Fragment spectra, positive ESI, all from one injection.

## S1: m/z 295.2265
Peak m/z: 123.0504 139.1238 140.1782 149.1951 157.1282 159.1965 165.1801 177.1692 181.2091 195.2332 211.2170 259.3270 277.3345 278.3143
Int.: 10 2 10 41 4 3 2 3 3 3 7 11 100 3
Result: The ion is C18H31O3+. This scan alone may not settle the call. Much of the strong signal is not assigned to this ion. Elutes at 467 s.

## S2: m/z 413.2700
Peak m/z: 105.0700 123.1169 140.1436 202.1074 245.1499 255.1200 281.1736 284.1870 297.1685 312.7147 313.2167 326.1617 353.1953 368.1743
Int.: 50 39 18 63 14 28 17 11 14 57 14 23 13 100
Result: Low-mass fragments fit 140.1436 C9H18N+, 123.1169 C9H15+, 105.0700 C8H9+. Elutes at 440 s.

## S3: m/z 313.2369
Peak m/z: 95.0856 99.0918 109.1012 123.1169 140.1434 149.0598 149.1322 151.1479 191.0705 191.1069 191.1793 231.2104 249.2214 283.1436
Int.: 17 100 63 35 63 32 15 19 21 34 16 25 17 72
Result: Ion formula probably C18H33O4+. This spectrum alone may not be enough to confirm it. Elutes at 532 s.

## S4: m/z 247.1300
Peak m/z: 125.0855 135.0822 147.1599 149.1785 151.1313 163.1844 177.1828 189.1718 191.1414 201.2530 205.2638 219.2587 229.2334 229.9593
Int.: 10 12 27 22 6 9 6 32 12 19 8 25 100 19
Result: The ion is C13H20NaO3+. Another ion of the same compound would help confirm this. Much of the strong signal is not assigned to this ion. Elutes at 464 s.

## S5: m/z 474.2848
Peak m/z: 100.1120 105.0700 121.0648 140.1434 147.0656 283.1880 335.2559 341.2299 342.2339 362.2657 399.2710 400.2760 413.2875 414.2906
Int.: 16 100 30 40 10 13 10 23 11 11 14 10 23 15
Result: Low-mass fragments fit 140.1434 C9H18N+, 121.0648 C8H9O+, 105.0700 C8H9+, 100.1120 C6H14N+. Elutes at 467 s.

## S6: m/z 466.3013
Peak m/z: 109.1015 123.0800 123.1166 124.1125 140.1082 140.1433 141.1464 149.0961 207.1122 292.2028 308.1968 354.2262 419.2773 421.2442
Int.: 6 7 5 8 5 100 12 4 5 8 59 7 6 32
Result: Losses from the precursor: C2H7N to 421.2442. Low-mass fragments fit 140.1433 C9H18N+, 124.1125 C8H14N+, 123.1166 C9H15+, 109.1015 C8H13+. Elutes at 439 s.

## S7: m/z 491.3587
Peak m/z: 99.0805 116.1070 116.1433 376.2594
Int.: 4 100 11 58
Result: Low-mass fragments fit 116.1433 C7H18N+, 116.1070 C6H14NO+. Formula candidates: C27H47N4O4+ 0.26. Elutes at 500 s.

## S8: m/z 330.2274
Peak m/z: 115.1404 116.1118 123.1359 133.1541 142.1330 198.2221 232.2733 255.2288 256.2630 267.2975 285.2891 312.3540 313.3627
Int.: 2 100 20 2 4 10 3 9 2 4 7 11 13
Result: The ion is C17H32NO5+. This scan alone may not settle the call. Much of the strong signal is not assigned to this ion. Elutes at 458 s.

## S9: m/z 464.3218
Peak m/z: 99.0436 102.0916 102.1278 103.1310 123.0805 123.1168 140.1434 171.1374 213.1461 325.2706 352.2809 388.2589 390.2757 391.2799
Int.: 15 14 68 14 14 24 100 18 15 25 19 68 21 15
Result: Low-mass fragments fit 140.1434 C9H18N+, 123.1168 C9H15+, 123.0805 C8H11O+, 102.1278 C6H16N+, 102.0916 C5H12NO+. Elutes at 459 s.

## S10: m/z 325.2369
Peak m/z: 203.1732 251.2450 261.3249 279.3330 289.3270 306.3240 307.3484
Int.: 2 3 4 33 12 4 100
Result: The ion is C19H33O4+. This scan alone may not settle the call. Much of the strong signal is not assigned to this ion. Elutes at 544 s.

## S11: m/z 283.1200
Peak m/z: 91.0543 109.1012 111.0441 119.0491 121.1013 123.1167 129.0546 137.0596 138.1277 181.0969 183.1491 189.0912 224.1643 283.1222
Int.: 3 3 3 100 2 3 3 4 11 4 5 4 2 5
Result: Low-mass fragments fit 138.1277 C9H16N+. Formula candidates: C14H20ClN2O2+ 0.29. Elutes at 451 s.

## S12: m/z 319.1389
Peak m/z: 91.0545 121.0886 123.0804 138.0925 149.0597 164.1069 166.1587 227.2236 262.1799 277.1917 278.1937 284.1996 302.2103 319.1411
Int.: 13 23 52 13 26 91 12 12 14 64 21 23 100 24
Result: Ion formula probably C14H23O8+. Another ion of the same compound would help confirm this. Elutes at 438 s.

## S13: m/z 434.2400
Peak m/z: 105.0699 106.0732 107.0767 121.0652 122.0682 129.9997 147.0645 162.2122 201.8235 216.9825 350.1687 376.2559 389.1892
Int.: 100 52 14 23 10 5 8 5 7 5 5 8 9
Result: Low-mass fragments fit 121.0652 C8H9O+, 105.0699 C8H9+. Formula candidates: C19H37N3O6P+ 0.12. Elutes at 470 s.

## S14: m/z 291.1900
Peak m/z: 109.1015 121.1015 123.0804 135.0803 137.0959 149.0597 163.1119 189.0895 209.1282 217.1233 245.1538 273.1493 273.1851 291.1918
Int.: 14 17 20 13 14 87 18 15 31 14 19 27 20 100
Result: Low-mass fragments fit 121.1015 C9H13+, 109.1015 C8H13+. Elutes at 489 s.

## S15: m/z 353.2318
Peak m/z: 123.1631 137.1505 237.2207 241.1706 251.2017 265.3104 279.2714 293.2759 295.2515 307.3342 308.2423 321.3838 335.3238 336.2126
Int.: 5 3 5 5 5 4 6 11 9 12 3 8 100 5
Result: The ion is C20H33O5+. This scan alone may not settle the call. Much of the strong signal is not assigned to this ion. Elutes at 544 s.

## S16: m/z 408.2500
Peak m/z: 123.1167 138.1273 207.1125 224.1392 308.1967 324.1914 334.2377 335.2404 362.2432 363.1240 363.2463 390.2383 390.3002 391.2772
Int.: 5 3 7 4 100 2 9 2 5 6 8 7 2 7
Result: Formula candidates: C21H34N3O5+ 0.53. Top candidate: [M+H]+ of C21H33N3O5. If C21H34N3O5+: peaks explained: 390.2383 C21H32N3O4+, 362.2432 C20H32N3O3+, 334.2377 C20H32NO3+, 308.1967 C16H26N3O3+, 207.1125 C11H15N2O2+, 123.1167 C9H15+. Elutes at 445 s.

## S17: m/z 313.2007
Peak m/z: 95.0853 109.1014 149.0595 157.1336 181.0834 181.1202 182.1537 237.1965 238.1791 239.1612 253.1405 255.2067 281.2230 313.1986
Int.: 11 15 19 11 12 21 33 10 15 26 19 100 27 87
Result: Ion formula probably C17H29O5+. This scan alone may not settle the call. Elutes at 435 s.

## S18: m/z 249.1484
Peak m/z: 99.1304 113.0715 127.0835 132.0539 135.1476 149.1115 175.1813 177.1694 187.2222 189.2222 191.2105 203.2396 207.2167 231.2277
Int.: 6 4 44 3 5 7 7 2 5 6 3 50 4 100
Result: The ion is C15H21O3+. This scan alone may not settle the call. Much of the strong signal is not assigned to this ion. Elutes at 446 s.

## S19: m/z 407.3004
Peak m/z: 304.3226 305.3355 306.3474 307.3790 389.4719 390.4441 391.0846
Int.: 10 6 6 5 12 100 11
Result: Ion formula probably C22H39N4O3+. This scan alone may not settle the call. Much of the strong signal is not assigned to this ion. Elutes at 550 s.

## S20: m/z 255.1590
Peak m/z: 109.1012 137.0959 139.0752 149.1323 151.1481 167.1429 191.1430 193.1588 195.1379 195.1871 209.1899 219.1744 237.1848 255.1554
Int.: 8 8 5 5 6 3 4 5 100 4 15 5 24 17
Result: Likely formula C14H22O4 ([M+H]+, ion C14H23O4+). This scan alone may not settle the call. (p = 0.82). Elutes at 546 s.
Peaks:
- 109.1012 C8H13+
- 137.0959 C9H13O+
- 139.0752 C8H11O2+
- 149.1323 C11H17+
- 151.1481 C11H19+
- 191.1430 C13H19O+ (loss of CH2O2 + H2O)
- 193.1588 C13H21O+ (loss of CH2O3)
- 195.1379 C12H19O2+ (loss of C2H4O2)

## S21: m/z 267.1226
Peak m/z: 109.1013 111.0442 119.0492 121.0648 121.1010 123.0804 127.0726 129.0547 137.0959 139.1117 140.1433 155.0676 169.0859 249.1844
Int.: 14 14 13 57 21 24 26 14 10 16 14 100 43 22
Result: The ion is C14H19O5+. (p = 0.95). Elutes at 466 s.
Peaks:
- 109.1013 C8H13+
- 111.0442 C6H7O2+
- 119.0492 C8H7O+
- 121.0648 C8H9O+
- 121.1010 C9H13+
- 123.0804 C8H11O+
- 129.0547 C6H9O3+
- 137.0959 C9H13O+
- 139.1117 C9H15O+
- 169.0859 C9H13O3+ (loss of C5H6O2)

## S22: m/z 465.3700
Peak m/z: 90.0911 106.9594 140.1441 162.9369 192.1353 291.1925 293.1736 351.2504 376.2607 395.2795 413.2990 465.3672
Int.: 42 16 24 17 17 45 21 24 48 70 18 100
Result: Ion formula probably C30H50NaO2+. Elutes at 523 s.

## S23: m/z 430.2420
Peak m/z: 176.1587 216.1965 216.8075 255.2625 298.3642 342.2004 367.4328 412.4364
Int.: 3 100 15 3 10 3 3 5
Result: Likely COC(=O)CCC(=O)OCCN1C(C)(C)CC(OC(=O)CCC(=O)OC)CC1(C)C (C21H35NO8, [M+H]+). This scan alone may not settle the call. (p = 0.73). Elutes at 527 s.
Structure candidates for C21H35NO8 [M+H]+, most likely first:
- 0.73 COC(=O)CCC(=O)OCCN1C(C)(C)CC(OC(=O)CCC(=O)OC)CC1(C)C
- 0.27 something else
Peaks:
- 216.1965 C12H26NO2+

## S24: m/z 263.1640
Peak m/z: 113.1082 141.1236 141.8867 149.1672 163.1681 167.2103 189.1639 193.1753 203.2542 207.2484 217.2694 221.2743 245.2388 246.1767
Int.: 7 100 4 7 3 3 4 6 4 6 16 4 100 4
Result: The ion is C16H23O3+. This scan alone may not settle the call. Much of the strong signal is not assigned to this ion. Elutes at 539 s.

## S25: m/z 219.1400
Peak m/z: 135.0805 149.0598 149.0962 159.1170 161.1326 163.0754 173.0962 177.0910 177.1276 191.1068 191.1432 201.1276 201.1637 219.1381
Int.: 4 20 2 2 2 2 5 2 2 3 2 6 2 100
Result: Likely formula C14H18O2 ([M+H]+, ion C14H19O2+). (p = 0.80). Elutes at 455 s.
Peaks:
- 135.0805 C9H11O+ (loss of C5H8O)
- 149.0598 C9H9O2+ (loss of C5H10)
- 149.0962 C10H13O+ (loss of C4H6O)
- 159.1170 C12H15+ (loss of C2H4O2)
- 161.1326 C12H17+ (loss of C2H2O2)
- 163.0754 C10H11O2+ (loss of C4H8)
- 173.0962 C12H13O+ (loss of C2H6O)
- 177.0910 C11H13O2+ (loss of C3H6)
- 177.1276 C12H17O+ (loss of C2H2O)
- 191.1068 C12H15O2+ (loss of C2H4)
- 191.1432 C13H19O+ (loss of CO)
- 201.1276 C14H17O+ (loss of H2O)
- 219.1381 C14H19O2+ (precursor)

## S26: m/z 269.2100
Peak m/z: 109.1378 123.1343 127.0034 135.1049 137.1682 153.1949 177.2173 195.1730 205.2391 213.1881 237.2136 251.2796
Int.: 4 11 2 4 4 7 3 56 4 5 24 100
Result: The ion is C16H29O3+. This scan alone may not settle the call. Much of the strong signal is not assigned to this ion. Elutes at 548 s.

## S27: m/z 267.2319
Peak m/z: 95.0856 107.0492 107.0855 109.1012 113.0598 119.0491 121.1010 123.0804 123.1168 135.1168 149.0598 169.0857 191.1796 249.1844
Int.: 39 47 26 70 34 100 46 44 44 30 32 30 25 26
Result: Likely formula C17H30O2 ([M+H]+, ion C17H31O2+). (p = 0.86). Elutes at 536 s.
Peaks:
- 95.0856 C7H11+
- 107.0492 C7H7O+
- 107.0855 C8H11+
- 109.1012 C8H13+
- 113.0598 C6H9O2+
- 121.1010 C9H13+
- 123.0804 C8H11O+
- 123.1168 C9H15+
- 135.1168 C10H15+
- 191.1796 C14H23+ (loss of C3H8O2)

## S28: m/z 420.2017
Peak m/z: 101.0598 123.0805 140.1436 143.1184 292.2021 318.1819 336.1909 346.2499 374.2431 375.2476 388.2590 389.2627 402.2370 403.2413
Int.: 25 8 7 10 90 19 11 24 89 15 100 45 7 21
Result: Low-mass fragments fit 143.1184 C7H15N2O+, 140.1436 C9H18N+, 123.0805 C8H11O+, 101.0598 C5H9O2+. Elutes at 435 s.

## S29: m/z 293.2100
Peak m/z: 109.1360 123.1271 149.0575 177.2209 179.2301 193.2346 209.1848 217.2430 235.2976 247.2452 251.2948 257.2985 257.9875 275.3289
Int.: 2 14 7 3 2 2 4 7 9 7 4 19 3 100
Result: The ion is C18H29O3+. This scan alone may not settle the call. Much of the strong signal is not assigned to this ion. Elutes at 460 s.

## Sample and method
Source: Homo sapiens
Acquired on: LTQ Orbitrap Velos
Method: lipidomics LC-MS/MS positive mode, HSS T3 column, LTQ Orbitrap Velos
Material: primary human airway epithelial cells
Time: 12 h
Treatment: icMERS-CoV infection
Dataset: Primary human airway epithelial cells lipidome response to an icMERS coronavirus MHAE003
